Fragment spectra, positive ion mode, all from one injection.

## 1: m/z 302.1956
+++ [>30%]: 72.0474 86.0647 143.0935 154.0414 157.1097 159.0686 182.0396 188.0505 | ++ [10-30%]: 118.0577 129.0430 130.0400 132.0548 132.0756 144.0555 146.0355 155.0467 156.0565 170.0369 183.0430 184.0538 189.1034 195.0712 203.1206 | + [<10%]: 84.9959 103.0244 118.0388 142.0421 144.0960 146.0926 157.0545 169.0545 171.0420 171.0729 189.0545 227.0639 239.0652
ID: By mass alone: 144.0555 C8H6N3+, 132.0548 C7H6N3+, 130.0400 C7H4N3+. No confident formula. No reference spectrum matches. RT 145 s.

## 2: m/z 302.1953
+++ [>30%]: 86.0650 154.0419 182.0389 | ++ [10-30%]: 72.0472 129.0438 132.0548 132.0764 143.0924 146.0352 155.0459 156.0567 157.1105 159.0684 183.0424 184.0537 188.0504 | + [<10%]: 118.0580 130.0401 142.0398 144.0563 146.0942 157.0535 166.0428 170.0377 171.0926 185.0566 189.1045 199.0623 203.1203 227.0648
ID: By mass alone: 143.0924 C5H11N4O+, 132.0548 C7H6N3+. No confident formula. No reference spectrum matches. RT 146 s.

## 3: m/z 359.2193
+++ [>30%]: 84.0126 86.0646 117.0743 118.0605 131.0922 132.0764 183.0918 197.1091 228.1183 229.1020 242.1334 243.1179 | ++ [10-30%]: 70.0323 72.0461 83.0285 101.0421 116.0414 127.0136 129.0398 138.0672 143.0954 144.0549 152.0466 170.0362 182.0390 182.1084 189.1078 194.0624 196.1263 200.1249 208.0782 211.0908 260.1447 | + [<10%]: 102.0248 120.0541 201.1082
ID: By mass alone: 144.0549 C8H6N3+. No confident formula. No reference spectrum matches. RT 148 s.

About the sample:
Organism or sample type: Amanita pantherinoides
Instrument: impact HD
This injection: material: mushroom fruiting body tissue; extract: methanol; setting: wild collected, mushroom festival, rural
Project: Mount Pisgah Mushrooms 2019 Samples
